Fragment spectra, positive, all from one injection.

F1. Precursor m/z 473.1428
- high, over 30%: 289.0528 [C9H14NaO9+], 287.0371 [C9H12NaO9+], 473.1418 [C22H26NaO10+ (precursor)]
- mid, 10 to 30%: 243.0477 [C8H12NaO7+], 245.0632 [C8H14NaO7+]
- low, up to 10%: 429.1507 [C21H26NaO8+ (CO2 lost)], 335.1679, 335.1287 [C21H19O4+], 387.1400, 335.2359, 82.9166, 203.0536, 341.8850, 315.0106, 344.8138, 165.9012, 401.1554, 170.8090, 159.1546, 57.8923, 91.1268, 162.8224
ID: Ion C22H26NaO10+, likely [M+Na]+ of C22H26O10; structure open. Retention time: 5.6 min.

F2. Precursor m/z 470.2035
- high, over 30%: 187.1116 [C13H15O+], 103.0545 [C8H7+], 119.0492 [C8H7O+]
- mid, 10 to 30%: 131.0856 [C10H11+], 117.0701 [C9H9+], 159.0804 [C11H11O+]
- low, up to 10%: 145.1011 [C11H13+], 123.0805 [C8H11O+], 129.0698 [C10H9+], 141.0694 [C11H9+], 91.0546 [C7H7+], 154.0775, 105.0700 [C8H9+], 69.0705 [C5H9+], 144.0934, 143.0853 [C11H11+], 169.1009 [C13H13+], 145.0648 [C10H9O+], 335.2098, 172.0882, 85.0289, 128.0620, 91.0183, 115.0542, 81.0705, 159.1167, 119.0858, 291.1229, 141.0913, 147.0804, 55.0186
ID: Tentative composition C22H32NO10+. Retention time: 5.8 min.

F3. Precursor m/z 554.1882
- high, over 30%: 167.0855 [C13H11+], 152.0620 [C12H8+•], 165.0699 [C13H9+]
- mid, 10 to 30%: 166.0777 [C13H10+•], 79.0548 [C6H7+]
- low, up to 10%: 128.0621, 141.0698 [C11H9+], 169.0645 [C12H9O+], 89.0391, 101.0389
ID: Ion C25H32NO13+, likely [M+NH4]+ of C25H28O13; structure open. Another ion of the same compound would help confirm this. Retention time: 5.9 min.

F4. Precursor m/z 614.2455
- high, over 30%: 127.0390 [C6H7O3+], 105.0186 [C3H5O4+], 145.0495 [C6H9O4+], 231.0499 [C9H11O7+], 85.0289 [C4H5O2+]
- mid, 10 to 30%: 109.0286 [C6H5O2+], 97.0288 [C5H5O2+], 249.0599 [C9H13O8+], 335.2237 [C20H31O4+], 159.0286 [C6H7O5+]
- low, up to 10%: 213.0386 [C9H9O6+], 335.1874 [C19H27O5+], 69.0342 [C4H5O+], 82.9165, 335.2744, 87.0082 [C3H3O3+], 335.3617, 357.0612, 248.1002, 82.9213, 158.1764, 81.0340 [C5H5O+]
ID: Ion C28H40NO14+, likely [M+NH4]+ of C28H36O14; structure open. Retention time: 5.9 min.

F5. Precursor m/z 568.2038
- high, over 30%: 165.0698 [C13H9+], 166.0777 [C13H10+•], 181.1011 [C14H13+], 153.0698 [C12H9+]
- mid, 10 to 30%: 141.0697 [C11H9+], 199.1115 [C14H15O+], 129.0700 [C10H9+], 171.0806 [C12H11O+]
- low, up to 10%: 143.0856 [C11H11+], 152.0620, 171.1169 [C13H15+], 117.0703 [C9H9+], 145.0650 [C10H9O+], 157.0645 [C11H9O+], 179.0860 [C14H11+], 225.0910 [C15H13O2+], 155.0856 [C12H11+], 115.0542 [C9H7+], 184.0887, 91.0547, 178.0778, 128.0620, 157.1010, 243.1008, 169.0648, 197.0957, 156.0934, 215.1064, 169.1012, 131.0852, 107.0493, 119.0493, 159.0805, 180.0944, 71.0497, 105.0699
ID: Ion C26H34NO13+, likely [M+NH4]+ of C26H30O13; structure open. Retention time: 6.1 min.

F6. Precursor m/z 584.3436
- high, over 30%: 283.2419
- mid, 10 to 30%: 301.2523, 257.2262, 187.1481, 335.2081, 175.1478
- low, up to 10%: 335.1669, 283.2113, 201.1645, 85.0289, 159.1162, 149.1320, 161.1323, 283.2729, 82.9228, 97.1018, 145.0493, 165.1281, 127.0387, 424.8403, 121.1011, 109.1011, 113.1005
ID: Fragments with one fitting formula: 161.1323 C12H17+, 159.1162 C12H15+, 149.1320 C11H17+, 85.0289 C4H5O2+. Retention time: 6.3 min.

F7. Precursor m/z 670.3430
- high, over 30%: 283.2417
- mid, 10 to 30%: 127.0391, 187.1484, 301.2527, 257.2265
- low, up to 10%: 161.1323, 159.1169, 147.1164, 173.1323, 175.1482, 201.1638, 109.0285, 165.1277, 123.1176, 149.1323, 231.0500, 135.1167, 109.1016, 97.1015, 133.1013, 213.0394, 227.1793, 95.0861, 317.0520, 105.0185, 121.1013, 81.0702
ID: Candidate ion formulas, none certain: C33H52NO13+ (score 0.58, explains 100%). The first would be C33H48O13 as [M+NH4]+. Assuming C33H52NO13+: main product ions: 301.2527 C21H33O+, 283.2417 C21H31+, 257.2265 C19H29+, 201.1638 C15H21+, 187.1484 C14H19+, 175.1482 C13H19+, 173.1323 C13H17+, 165.1277 C11H17O+, 161.1323 C12H17+, 159.1169 C12H15+, 149.1323 C11H17+, 147.1164 C11H15+, 127.0391 C6H7O3+, 123.1176 C9H15+, 109.0285 C6H5O2+. Retention time: 6.7 min.

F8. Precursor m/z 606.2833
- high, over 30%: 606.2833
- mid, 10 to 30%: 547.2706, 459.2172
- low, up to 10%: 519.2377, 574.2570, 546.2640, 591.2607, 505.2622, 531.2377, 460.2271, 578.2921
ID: Mass differences fit CH4O to 574.2570, C2H4O2 to 546.2640. Retention time: 7.8 min.

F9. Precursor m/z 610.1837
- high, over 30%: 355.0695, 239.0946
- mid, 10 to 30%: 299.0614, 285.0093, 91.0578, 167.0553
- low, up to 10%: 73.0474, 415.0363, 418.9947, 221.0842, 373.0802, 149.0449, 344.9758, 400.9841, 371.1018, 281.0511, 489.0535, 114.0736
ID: Likely siloxane background ion. Retention time: 8.1 min.

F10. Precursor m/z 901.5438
- high, over 30%: 623.2485 [C35H35N4O7+], 901.5469 [C55H73N4O7+ (precursor)], 605.2390 [C35H33N4O6+], 563.2274 [C33H31N4O5+]
- mid, 10 to 30%: 622.2393, 545.2180 [C33H29N4O4+]
- low, up to 10%: 591.2615 [C35H35N4O5+], 873.5511 [C54H73N4O6+ (CO lost)], 883.5366 [C55H71N4O6+ (H2O lost)], 573.2128 [C34H29N4O5+], 621.2325, 595.2540, 562.2196, 607.2561, 841.5252, 547.2305, 529.2225, 589.2452, 517.2252, 869.5317
ID: Tentative composition C55H73N4O7+. Retention time: 8.3 min.
Possible structures for C55H72N4O7 [M+H]+ (probability): C=CC1=C(C)C2=NC1=CC1=NC(=C(CC)C1=CO)C=c1[nH]c3c(c1C)C(=O)C(O)(C(=O)OC)C=3C1=NC(=C2)C(C)C1CCC(=O)OCC=C(C)CCCC(C)CCCC(C)CCCC(C)C, p=0.50; other, p=0.50

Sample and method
Source: Matricaria chamomilla var. recutita
Instrument: Orbitrap Fusion
Run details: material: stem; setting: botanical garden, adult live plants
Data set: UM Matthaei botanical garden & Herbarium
